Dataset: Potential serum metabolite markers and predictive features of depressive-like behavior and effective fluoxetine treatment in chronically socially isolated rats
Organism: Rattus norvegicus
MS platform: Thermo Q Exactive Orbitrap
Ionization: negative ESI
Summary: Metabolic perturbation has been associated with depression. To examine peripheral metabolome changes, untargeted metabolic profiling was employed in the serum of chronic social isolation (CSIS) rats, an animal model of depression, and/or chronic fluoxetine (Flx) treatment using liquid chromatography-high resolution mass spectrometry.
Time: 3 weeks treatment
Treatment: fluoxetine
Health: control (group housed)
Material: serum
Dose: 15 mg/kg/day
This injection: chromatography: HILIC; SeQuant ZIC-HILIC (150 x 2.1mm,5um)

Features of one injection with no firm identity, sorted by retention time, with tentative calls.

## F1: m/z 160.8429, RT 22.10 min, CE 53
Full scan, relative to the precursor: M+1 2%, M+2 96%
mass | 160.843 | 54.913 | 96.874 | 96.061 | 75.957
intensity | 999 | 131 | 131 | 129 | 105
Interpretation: Likely inorganic or metal-containing ion. (p = 0.65)

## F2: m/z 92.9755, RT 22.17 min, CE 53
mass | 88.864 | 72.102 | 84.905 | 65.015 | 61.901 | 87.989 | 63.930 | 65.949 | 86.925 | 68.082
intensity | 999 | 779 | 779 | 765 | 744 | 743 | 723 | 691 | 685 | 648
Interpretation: Likely inorganic or metal-containing ion. (p = 0.65) The spectrum may be mixed.

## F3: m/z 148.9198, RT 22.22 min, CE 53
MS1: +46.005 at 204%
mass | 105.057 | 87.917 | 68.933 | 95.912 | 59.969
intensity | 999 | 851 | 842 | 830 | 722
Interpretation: Likely inorganic or metal-containing ion. (p = 0.65)

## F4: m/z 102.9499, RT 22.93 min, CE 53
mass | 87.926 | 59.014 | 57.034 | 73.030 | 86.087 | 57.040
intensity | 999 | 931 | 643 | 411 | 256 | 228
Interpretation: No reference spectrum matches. No formula scored well. The spectrum may be mixed.

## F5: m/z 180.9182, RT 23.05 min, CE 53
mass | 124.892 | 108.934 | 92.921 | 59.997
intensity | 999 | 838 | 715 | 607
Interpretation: Likely inorganic or metal-containing ion. (p = 0.65) The spectrum may be mixed.

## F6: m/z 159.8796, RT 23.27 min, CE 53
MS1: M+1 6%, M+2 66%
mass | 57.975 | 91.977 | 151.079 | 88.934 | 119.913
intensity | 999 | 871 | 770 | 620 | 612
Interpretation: Likely inorganic or metal-containing ion. (p = 0.65)

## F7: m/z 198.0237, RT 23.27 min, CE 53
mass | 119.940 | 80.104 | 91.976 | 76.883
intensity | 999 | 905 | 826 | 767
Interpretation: Likely inorganic or metal-containing ion. (p = 0.65) The spectrum may be mixed.

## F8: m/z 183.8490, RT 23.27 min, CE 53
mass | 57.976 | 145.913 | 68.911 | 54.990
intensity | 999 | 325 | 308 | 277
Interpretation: Likely inorganic or metal-containing ion. (p = 0.65)

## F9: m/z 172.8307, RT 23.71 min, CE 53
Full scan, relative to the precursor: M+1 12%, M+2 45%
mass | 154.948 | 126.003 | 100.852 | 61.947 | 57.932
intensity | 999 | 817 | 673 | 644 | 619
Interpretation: Likely inorganic or metal-containing ion. (p = 0.65)

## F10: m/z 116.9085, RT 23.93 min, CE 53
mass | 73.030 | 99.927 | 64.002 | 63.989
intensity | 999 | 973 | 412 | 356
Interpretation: Likely inorganic or metal-containing ion. This scan alone may not settle the call. (p = 0.78)

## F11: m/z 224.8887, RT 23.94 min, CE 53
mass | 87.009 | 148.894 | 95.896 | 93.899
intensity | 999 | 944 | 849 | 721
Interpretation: Likely inorganic or metal-containing ion. (p = 0.65) The spectrum may be mixed.

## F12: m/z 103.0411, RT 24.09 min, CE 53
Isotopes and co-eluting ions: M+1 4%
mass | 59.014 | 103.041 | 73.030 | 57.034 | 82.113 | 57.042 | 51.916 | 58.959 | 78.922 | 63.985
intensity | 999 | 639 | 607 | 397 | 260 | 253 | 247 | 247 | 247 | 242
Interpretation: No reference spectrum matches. No formula scored well.

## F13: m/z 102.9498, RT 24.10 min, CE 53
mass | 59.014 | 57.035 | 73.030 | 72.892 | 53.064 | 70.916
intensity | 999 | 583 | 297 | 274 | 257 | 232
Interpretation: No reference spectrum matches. No formula scored well. The spectrum may be mixed.

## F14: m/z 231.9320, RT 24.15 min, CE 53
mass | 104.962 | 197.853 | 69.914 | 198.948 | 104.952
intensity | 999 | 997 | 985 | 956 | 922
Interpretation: Likely inorganic or metal-containing ion. (p = 0.65)

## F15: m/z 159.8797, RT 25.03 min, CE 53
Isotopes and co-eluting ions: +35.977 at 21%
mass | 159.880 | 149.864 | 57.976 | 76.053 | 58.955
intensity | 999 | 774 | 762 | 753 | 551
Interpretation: Likely inorganic or metal-containing ion. (p = 0.65)
